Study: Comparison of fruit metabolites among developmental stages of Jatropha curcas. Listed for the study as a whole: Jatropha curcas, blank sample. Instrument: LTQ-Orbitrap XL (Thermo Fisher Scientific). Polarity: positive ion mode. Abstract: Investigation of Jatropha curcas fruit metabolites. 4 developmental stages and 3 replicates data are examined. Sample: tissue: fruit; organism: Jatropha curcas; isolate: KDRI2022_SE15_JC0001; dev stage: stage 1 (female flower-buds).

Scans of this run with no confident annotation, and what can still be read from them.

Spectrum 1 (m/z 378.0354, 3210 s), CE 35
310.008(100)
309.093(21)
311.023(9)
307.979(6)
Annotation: Likely inorganic or metal-containing ion. A better scan would help confirm this. Confidence 0.78.

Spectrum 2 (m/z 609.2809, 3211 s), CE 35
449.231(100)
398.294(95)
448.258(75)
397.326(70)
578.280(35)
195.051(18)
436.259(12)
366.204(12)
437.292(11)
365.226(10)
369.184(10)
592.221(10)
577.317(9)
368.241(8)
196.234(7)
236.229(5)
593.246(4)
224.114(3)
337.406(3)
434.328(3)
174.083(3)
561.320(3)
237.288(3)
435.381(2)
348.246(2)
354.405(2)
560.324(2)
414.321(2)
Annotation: Tentatively Reserpine, COC(=O)C1C2CC3c4[nH]c5cc(OC)ccc5c4CCN3CC2CC(OC(=O)c2cc(OC)c(OC)c(OC)c2)C1OC (C33H40N2O9, [M+H]+). A better scan would help confirm this. Confidence 0.58.
Peak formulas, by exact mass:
m/z 195.051 C6H11O7+
Candidates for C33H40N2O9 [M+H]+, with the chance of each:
Reserpine, COC(=O)C1C2CC3c4[nH]c5cc(OC)ccc5c4CCN3CC2CC(OC(=O)c2cc(OC)c(OC)c(OC)c2)C1OC: 58%
Methoserpidine, COC(=O)C1C2CC3c4[nH]c5ccc(OC)cc5c4CCN3CC2CC(OC(=O)c2cc(OC)c(OC)c(OC)c2)C1OC: 17%
other: 25%

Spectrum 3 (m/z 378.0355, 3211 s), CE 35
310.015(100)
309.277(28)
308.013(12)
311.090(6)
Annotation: Likely inorganic or metal-containing ion. A better scan would help confirm this. Confidence 0.78.

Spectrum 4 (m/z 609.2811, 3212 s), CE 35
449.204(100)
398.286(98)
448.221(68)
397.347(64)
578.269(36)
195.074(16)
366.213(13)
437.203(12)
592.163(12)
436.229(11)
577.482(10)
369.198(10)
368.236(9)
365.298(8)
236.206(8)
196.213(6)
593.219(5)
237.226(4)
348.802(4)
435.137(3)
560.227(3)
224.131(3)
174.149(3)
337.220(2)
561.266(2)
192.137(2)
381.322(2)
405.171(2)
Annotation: Tentatively Reserpine, COC(=O)C1C2CC3c4[nH]c5cc(OC)ccc5c4CCN3CC2CC(OC(=O)c2cc(OC)c(OC)c(OC)c2)C1OC (C33H40N2O9, [M+H]+). A better scan would help confirm this. Confidence 0.58.
Peak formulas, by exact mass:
m/z 365.298 C25H37N2+
m/z 366.213 C16H32NO8+
m/z 368.236 C27H30N+
m/z 369.198 C25H25N2O+
m/z 398.286 C29H36N+
Candidates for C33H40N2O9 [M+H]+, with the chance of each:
Reserpine, COC(=O)C1C2CC3c4[nH]c5cc(OC)ccc5c4CCN3CC2CC(OC(=O)c2cc(OC)c(OC)c(OC)c2)C1OC: 58%
Methoserpidine, COC(=O)C1C2CC3c4[nH]c5ccc(OC)cc5c4CCN3CC2CC(OC(=O)c2cc(OC)c(OC)c(OC)c2)C1OC: 4%
other: 38%

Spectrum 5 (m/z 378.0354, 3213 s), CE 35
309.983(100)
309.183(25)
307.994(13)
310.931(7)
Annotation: Likely inorganic or metal-containing ion. A better scan would help confirm this. Confidence 0.78.

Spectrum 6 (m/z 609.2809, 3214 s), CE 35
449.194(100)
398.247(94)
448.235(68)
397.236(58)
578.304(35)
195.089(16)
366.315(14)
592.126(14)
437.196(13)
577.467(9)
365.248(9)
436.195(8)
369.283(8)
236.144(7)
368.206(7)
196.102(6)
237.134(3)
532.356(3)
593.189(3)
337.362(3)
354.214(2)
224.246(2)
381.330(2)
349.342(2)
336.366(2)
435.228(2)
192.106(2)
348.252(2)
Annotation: Tentatively Reserpine, COC(=O)C1C2CC3c4[nH]c5cc(OC)ccc5c4CCN3CC2CC(OC(=O)c2cc(OC)c(OC)c(OC)c2)C1OC (C33H40N2O9, [M+H]+). A better scan would help confirm this. Confidence 0.58.
Peak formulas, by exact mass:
m/z 236.144 C17H18N+
m/z 365.248 C25H33O2+
m/z 368.206 C19H30NO6+
m/z 398.247 C28H32NO+
m/z 436.195 C22H30NO8+
m/z 437.196 C26H29O6+
m/z 448.235 C24H34NO7+
Candidates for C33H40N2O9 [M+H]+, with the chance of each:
Reserpine, COC(=O)C1C2CC3c4[nH]c5cc(OC)ccc5c4CCN3CC2CC(OC(=O)c2cc(OC)c(OC)c(OC)c2)C1OC: 58%
Methoserpidine, COC(=O)C1C2CC3c4[nH]c5ccc(OC)cc5c4CCN3CC2CC(OC(=O)c2cc(OC)c(OC)c(OC)c2)C1OC: 17%
other: 25%

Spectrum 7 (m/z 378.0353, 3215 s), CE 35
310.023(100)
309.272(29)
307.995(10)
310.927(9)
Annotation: Likely inorganic or metal-containing ion. A better scan would help confirm this. Confidence 0.78.

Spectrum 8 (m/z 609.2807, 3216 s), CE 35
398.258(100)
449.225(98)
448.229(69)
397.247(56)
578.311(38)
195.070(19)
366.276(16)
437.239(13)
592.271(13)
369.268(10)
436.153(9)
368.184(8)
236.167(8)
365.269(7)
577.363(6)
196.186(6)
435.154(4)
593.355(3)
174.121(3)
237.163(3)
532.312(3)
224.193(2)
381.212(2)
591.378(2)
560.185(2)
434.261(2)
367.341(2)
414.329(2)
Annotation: Tentatively Reserpine, COC(=O)C1C2CC3c4[nH]c5cc(OC)ccc5c4CCN3CC2CC(OC(=O)c2cc(OC)c(OC)c(OC)c2)C1OC (C33H40N2O9, [M+H]+). A better scan would help confirm this. Confidence 0.52.
Peak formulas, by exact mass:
m/z 368.184 C22H26NO4+
m/z 435.154 C24H23N2O6+
Candidates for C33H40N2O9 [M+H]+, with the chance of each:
Reserpine, COC(=O)C1C2CC3c4[nH]c5cc(OC)ccc5c4CCN3CC2CC(OC(=O)c2cc(OC)c(OC)c(OC)c2)C1OC: 52%
Methoserpidine, COC(=O)C1C2CC3c4[nH]c5ccc(OC)cc5c4CCN3CC2CC(OC(=O)c2cc(OC)c(OC)c(OC)c2)C1OC: 8%
other: 40%

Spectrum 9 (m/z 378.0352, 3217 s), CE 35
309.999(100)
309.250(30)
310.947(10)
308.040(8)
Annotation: Likely inorganic or metal-containing ion. A better scan would help confirm this. Confidence 0.78.

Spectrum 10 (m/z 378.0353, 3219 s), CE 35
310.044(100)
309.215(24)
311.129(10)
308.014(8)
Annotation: Likely inorganic or metal-containing ion. A better scan would help confirm this. Confidence 0.78.

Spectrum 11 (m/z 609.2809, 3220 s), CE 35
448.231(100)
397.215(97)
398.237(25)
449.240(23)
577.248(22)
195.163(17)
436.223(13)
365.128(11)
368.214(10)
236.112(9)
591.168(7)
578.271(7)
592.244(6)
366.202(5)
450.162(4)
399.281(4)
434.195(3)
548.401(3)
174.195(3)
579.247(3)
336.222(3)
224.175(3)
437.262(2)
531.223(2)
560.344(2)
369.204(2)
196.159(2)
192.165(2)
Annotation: Tentatively Reserpine, COC(=O)C1C2CC3c4[nH]c5cc(OC)ccc5c4CCN3CC2CC(OC(=O)c2cc(OC)c(OC)c(OC)c2)C1OC (C33H40N2O9, [M+H]+). Confidence 0.56.
Peak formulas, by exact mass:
m/z 236.112 C9H18NO6+
Candidates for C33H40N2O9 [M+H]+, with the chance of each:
Reserpine, COC(=O)C1C2CC3c4[nH]c5cc(OC)ccc5c4CCN3CC2CC(OC(=O)c2cc(OC)c(OC)c(OC)c2)C1OC: 56%
Methoserpidine, COC(=O)C1C2CC3c4[nH]c5ccc(OC)cc5c4CCN3CC2CC(OC(=O)c2cc(OC)c(OC)c(OC)c2)C1OC: 4%
other: 40%

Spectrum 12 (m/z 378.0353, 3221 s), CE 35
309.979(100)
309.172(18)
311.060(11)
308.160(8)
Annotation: Likely inorganic or metal-containing ion. A better scan would help confirm this. Confidence 0.78.

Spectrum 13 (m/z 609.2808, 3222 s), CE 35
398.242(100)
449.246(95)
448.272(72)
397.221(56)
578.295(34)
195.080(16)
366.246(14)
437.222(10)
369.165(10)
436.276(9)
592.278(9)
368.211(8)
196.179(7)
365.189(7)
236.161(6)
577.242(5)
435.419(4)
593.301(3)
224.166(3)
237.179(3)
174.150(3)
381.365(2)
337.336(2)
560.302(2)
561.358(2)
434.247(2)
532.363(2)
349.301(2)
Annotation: Tentatively Reserpine, COC(=O)C1C2CC3c4[nH]c5cc(OC)ccc5c4CCN3CC2CC(OC(=O)c2cc(OC)c(OC)c(OC)c2)C1OC (C33H40N2O9, [M+H]+). A better scan would help confirm this. Confidence 0.52.
Peak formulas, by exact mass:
m/z 195.080 C14H11O+
m/z 369.165 C17H25N2O7+
Candidates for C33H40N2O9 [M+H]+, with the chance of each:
Reserpine, COC(=O)C1C2CC3c4[nH]c5cc(OC)ccc5c4CCN3CC2CC(OC(=O)c2cc(OC)c(OC)c(OC)c2)C1OC: 52%
Methoserpidine, COC(=O)C1C2CC3c4[nH]c5ccc(OC)cc5c4CCN3CC2CC(OC(=O)c2cc(OC)c(OC)c(OC)c2)C1OC: 8%
other: 40%

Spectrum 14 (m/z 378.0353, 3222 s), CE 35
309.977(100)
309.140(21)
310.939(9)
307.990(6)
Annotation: Likely inorganic or metal-containing ion. A better scan would help confirm this. Confidence 0.78.

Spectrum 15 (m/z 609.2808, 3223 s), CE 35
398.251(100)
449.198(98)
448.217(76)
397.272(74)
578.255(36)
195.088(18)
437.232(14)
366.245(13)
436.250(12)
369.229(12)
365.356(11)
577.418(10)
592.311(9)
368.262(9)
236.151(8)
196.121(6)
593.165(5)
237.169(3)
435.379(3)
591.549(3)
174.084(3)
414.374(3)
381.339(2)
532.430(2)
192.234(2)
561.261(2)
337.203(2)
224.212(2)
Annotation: Best ion formula, uncertain: C33H41N2O9+. A better scan would help confirm this. Confidence 0.75.
Peak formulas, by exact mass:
m/z 195.088 C7H15O6+
m/z 236.151 C10H22NO5+
m/z 369.229 C20H33O6+
m/z 449.198 C27H29O6+

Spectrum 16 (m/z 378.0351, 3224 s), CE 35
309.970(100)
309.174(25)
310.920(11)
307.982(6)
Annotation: Likely inorganic or metal-containing ion. Confidence 0.80.

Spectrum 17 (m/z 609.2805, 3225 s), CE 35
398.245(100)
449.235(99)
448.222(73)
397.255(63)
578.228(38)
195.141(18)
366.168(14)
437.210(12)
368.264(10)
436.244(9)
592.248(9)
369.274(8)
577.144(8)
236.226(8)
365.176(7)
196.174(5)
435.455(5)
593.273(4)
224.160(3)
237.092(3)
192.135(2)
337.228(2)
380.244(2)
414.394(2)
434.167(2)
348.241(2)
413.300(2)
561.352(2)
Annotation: Tentatively Reserpine, COC(=O)C1C2CC3c4[nH]c5cc(OC)ccc5c4CCN3CC2CC(OC(=O)c2cc(OC)c(OC)c(OC)c2)C1OC (C33H40N2O9, [M+H]+). A better scan would help confirm this. Confidence 0.52.
Peak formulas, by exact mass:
m/z 365.176 C23H25O4+
m/z 366.168 C22H24NO4+
m/z 592.248 C33H38NO9+ (loss of NH3)
Candidates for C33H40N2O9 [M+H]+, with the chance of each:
Reserpine, COC(=O)C1C2CC3c4[nH]c5cc(OC)ccc5c4CCN3CC2CC(OC(=O)c2cc(OC)c(OC)c(OC)c2)C1OC: 52%
Methoserpidine, COC(=O)C1C2CC3c4[nH]c5ccc(OC)cc5c4CCN3CC2CC(OC(=O)c2cc(OC)c(OC)c(OC)c2)C1OC: 4%
other: 44%

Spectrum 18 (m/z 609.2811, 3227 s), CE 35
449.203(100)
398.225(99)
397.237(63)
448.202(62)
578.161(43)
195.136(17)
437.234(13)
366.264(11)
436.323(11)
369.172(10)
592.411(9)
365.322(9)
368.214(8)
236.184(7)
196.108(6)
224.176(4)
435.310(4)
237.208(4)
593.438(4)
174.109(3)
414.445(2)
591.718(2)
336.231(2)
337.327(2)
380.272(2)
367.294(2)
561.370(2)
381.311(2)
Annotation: Tentatively Reserpine, COC(=O)C1C2CC3c4[nH]c5cc(OC)ccc5c4CCN3CC2CC(OC(=O)c2cc(OC)c(OC)c(OC)c2)C1OC (C33H40N2O9, [M+H]+). A better scan would help confirm this. Confidence 0.52.
Peak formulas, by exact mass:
m/z 195.136 C7H19N2O4+
m/z 236.184 C11H26NO4+
m/z 437.234 C27H33O5+
Candidates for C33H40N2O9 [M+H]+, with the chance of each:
Reserpine, COC(=O)C1C2CC3c4[nH]c5cc(OC)ccc5c4CCN3CC2CC(OC(=O)c2cc(OC)c(OC)c(OC)c2)C1OC: 52%
Methoserpidine, COC(=O)C1C2CC3c4[nH]c5ccc(OC)cc5c4CCN3CC2CC(OC(=O)c2cc(OC)c(OC)c(OC)c2)C1OC: 8%
other: 40%

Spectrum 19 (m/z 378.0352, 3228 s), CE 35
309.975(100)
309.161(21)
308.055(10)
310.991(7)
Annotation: Likely inorganic or metal-containing ion. Confidence 0.80.
